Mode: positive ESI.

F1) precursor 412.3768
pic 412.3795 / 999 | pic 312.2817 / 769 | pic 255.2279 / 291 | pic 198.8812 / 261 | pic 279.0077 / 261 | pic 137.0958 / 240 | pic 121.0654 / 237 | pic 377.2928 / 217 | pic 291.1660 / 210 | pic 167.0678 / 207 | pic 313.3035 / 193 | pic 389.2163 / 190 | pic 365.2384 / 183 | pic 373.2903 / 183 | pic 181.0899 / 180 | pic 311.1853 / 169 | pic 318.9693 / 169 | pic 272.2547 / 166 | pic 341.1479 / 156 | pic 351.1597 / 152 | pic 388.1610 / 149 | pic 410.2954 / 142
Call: Composition C25H50NO3+; not identified further. A better scan would help confirm this. Some main peaks are unassigned, so the spectrum may be mixed. It comes off at 361 s.

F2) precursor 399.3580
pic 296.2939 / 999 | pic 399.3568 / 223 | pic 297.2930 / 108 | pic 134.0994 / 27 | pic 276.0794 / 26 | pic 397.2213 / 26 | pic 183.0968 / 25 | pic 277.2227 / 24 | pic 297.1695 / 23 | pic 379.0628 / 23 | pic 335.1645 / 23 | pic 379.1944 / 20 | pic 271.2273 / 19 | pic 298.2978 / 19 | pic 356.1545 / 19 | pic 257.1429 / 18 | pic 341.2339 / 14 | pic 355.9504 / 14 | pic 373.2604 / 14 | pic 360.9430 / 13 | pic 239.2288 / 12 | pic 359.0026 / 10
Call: C23H47N2O3+; most likely C23H46N2O3 as [M+H]+. No structure assigned. A better scan would help confirm this. Estimated probability 0.83. It comes off at 349 s.
Candidates for C23H46N2O3 [M+H]+, with the chance of each: pendecamaine, CCCCCCCCCCCCCCCC(=O)NCCC[N+](C)(C)CC(=O)[O-] 39%; not listed 61%
Peak formulas, by exact mass: 296.2939 = C19H38NO+ loss of C4H9NO2; 399.3568 = C23H47N2O3+ precursor

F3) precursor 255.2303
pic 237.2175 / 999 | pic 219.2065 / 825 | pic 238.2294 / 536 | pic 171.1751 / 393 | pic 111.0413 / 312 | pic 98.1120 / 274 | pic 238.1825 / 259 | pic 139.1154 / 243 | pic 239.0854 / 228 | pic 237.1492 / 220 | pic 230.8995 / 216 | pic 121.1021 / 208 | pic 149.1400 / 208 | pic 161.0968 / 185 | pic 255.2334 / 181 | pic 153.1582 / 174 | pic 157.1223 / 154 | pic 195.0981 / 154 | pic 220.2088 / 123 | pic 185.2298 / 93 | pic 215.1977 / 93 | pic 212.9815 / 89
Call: Tentative composition C16H31O2+. It comes off at 348 s.

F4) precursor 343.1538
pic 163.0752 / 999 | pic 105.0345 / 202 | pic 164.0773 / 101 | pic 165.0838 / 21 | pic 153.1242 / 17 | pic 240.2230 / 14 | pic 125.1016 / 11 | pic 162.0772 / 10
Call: Tentatively Di(propylene glycol) dibenzoate, CC(COCC(C)OC(=O)c1ccccc1)OC(=O)c1ccccc1 (C20H22O5, [M+H]+). Class: Benzene and substituted derivatives. Estimated probability 0.61. It comes off at 368 s.
Candidates for C20H22O5 [M+H]+, with the chance of each: Di(propylene glycol) dibenzoate, CC(COCC(C)OC(=O)c1ccccc1)OC(=O)c1ccccc1 61%; 2-(2-benzoyloxypropoxy)propyl benzoate, CC(COC(=O)c1ccccc1)OCC(C)OC(=O)c1ccccc1 11%; 3-(3-benzoyloxypropoxy)propyl benzoate, O=C(OCCCOCCCOC(=O)c1ccccc1)c1ccccc1 10%; 2-(1-benzoyloxypropan-2-yloxy)propyl benzoate, CC(COC(=O)c1ccccc1)OC(C)COC(=O)c1ccccc1 9%; not listed 9%
Peak formulas, by exact mass: 105.0345 = C7H5O+; 163.0752 = C10H11O2+ loss of C10H12O3

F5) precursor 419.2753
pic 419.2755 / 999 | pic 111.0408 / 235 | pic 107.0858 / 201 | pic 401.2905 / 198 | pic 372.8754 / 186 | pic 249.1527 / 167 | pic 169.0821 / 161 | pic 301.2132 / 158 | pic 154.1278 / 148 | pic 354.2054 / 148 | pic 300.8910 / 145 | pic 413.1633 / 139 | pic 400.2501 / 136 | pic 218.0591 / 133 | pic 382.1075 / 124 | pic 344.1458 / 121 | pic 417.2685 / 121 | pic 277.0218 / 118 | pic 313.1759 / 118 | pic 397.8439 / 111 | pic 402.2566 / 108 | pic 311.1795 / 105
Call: Tentative composition C25H39O5+. A better scan would help confirm this. Some main peaks are unassigned, so the spectrum may be mixed. It comes off at 332 s.

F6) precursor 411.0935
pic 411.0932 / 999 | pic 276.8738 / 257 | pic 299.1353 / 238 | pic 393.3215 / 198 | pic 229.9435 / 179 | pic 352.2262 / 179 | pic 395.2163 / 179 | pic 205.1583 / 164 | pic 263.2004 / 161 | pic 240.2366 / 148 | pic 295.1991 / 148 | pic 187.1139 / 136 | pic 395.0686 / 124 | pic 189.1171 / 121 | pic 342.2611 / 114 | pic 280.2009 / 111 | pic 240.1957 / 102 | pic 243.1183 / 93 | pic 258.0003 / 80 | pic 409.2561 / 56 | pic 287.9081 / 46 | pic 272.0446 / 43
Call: Tentative composition C20H15F3N2NaO3+. Another ion of the same compound would help confirm this. Some main peaks are unassigned, so the spectrum may be mixed. It comes off at 383 s.

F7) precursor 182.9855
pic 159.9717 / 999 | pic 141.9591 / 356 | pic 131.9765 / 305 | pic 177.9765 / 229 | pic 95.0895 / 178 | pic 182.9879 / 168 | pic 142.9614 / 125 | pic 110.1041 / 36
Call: Reads as inorganic or metal-containing ion. Estimated probability 0.80. It comes off at 365 s.

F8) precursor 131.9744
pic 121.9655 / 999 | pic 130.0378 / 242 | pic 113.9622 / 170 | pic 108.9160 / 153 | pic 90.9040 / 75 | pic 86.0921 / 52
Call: Likely iron adduct ion: FeC2H6NO2+. Estimated probability 0.97. It comes off at 340 s.

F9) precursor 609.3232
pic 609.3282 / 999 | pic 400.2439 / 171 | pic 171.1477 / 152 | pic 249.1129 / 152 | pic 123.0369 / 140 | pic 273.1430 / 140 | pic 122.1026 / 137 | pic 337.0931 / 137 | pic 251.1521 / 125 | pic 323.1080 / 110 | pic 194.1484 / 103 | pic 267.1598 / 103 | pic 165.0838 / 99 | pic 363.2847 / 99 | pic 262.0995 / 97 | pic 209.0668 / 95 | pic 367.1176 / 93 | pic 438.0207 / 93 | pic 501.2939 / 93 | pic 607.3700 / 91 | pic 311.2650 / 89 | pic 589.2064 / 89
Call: Tentative composition C30H50NaO11+. Another ion of the same compound would help confirm this. It comes off at 338 s.

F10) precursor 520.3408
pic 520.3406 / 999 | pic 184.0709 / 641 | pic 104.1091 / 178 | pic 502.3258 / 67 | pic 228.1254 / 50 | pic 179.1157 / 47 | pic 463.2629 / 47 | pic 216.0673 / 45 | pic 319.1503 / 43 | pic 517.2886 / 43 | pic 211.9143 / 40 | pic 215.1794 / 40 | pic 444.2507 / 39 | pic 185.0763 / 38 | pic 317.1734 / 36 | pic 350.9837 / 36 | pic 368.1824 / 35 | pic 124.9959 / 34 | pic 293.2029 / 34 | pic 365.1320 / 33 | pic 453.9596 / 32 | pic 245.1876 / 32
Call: Composition C26H51NO7P+; not identified further. It comes off at 340 s.

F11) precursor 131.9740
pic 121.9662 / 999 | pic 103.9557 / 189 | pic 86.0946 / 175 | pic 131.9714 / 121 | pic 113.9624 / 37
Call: Likely iron adduct ion: FeC2H6NO2+. A better scan would help confirm this. Estimated probability 0.95. It comes off at 371 s.

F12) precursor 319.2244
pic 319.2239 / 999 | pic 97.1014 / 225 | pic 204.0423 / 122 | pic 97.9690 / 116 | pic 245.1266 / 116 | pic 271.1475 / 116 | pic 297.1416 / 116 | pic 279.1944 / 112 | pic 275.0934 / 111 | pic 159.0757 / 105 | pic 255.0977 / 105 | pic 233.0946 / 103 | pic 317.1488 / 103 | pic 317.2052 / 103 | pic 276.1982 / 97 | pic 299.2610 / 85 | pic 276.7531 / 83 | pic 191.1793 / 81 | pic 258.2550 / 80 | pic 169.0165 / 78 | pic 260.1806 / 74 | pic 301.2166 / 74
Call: Tentative composition C20H31O3+. A better scan would help confirm this. It comes off at 330 s.

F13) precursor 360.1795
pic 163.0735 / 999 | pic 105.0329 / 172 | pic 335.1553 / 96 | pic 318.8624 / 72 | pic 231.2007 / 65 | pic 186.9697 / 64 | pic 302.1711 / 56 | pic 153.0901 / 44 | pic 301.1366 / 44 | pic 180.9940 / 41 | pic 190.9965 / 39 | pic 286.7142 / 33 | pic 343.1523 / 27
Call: Composition C20H26NO5+; not identified further. A better scan would help confirm this. Some main peaks are unassigned, so the spectrum may be mixed. It comes off at 370 s.

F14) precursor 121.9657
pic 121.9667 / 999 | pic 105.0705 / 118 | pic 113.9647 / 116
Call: Likely iron adduct ion: FeC2H5NNa+. A better scan would help confirm this. Estimated probability 0.84. It comes off at 341 s.

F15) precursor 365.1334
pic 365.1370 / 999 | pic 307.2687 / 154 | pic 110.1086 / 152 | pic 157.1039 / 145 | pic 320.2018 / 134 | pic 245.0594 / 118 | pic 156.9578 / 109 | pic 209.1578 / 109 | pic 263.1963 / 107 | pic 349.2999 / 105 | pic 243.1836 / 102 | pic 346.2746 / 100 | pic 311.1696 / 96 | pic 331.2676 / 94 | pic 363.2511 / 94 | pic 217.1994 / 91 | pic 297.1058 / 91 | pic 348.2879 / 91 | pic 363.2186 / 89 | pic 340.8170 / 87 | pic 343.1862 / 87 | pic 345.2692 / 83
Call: Tentative composition C20H22NaO5+. Another ion of the same compound would help confirm this. It comes off at 381 s.

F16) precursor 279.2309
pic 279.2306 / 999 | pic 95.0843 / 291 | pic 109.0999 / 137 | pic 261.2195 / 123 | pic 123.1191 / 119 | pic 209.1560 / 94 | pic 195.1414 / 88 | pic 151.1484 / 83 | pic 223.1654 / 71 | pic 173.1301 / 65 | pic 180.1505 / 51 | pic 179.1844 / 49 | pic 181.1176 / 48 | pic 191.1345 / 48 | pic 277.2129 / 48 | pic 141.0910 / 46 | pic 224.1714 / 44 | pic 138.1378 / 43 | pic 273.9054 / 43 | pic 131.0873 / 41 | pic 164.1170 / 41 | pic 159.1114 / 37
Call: C18H31O2+; most likely C18H30O2 as [M+H]+. No structure assigned. It comes off at 357 s.

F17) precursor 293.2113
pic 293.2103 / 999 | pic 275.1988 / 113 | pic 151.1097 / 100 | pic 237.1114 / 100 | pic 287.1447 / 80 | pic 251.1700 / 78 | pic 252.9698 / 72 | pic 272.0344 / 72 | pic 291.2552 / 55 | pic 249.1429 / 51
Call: Composition C18H29O3+; not identified further. A better scan would help confirm this. It comes off at 340 s.

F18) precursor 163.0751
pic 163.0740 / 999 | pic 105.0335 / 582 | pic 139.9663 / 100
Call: C10H11O2+; most likely C10H10O2 as [M+H]+. No structure assigned. A better scan would help confirm this. Estimated probability 0.74. It comes off at 369 s.
Candidates for C10H10O2 [M+H]+, with the chance of each: Allyl benzoate, C=CCOC(=O)c1ccccc1 28%; Benzoylacetone, CC(=O)CC(=O)c1ccccc1 14%; 1-(7-methoxycyclohepta-1,3,4,6-tetraen-1-yl)ethanone, COC1=CC=C=CC=C1C(C)=O 11%; not listed 47%
Peak formulas, by exact mass: 105.0335 = C7H5O+ loss of C3H6O; 163.0740 = C10H11O2+ precursor

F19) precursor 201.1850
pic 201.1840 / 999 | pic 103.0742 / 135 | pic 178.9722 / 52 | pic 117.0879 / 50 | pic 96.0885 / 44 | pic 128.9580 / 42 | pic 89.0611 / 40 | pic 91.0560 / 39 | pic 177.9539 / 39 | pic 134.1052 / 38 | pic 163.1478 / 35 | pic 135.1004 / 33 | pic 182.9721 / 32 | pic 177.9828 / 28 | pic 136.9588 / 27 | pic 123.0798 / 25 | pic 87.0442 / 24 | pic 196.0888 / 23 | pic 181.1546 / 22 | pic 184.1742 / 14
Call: C12H25O2+; most likely C12H24O2 as [M+H]+. No structure assigned. It comes off at 379 s.

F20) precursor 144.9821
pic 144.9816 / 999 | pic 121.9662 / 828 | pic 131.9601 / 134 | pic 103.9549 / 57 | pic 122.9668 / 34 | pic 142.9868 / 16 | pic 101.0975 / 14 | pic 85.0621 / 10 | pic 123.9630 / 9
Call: Reads as inorganic or metal-containing ion. Estimated probability 0.80. It comes off at 356 s.

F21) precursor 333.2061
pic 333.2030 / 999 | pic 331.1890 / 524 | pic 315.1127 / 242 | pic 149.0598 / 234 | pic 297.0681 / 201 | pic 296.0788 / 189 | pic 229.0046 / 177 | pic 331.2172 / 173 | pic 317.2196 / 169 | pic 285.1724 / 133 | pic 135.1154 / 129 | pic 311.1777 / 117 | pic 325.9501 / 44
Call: Tentative composition C20H29O4+. A better scan would help confirm this. It comes off at 350 s.

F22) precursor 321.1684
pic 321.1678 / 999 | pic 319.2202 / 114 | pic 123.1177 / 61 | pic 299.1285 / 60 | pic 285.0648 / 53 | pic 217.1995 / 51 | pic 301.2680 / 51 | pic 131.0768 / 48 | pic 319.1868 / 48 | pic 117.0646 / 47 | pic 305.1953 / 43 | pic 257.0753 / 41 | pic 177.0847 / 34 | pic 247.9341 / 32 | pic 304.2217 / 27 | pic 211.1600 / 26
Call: By mass alone: 123.1177 C9H15+, 117.0646 C4H9N2O2+. Formula: undetermined. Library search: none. It comes off at 351 s.

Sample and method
Acquired on: maXis
Study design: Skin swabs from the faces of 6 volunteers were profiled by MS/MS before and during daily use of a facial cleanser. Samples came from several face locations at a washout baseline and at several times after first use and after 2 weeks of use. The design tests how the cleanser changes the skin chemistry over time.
Run type: blank
Dataset: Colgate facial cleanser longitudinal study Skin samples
Keywords: Facial cleanser, skin, temporal
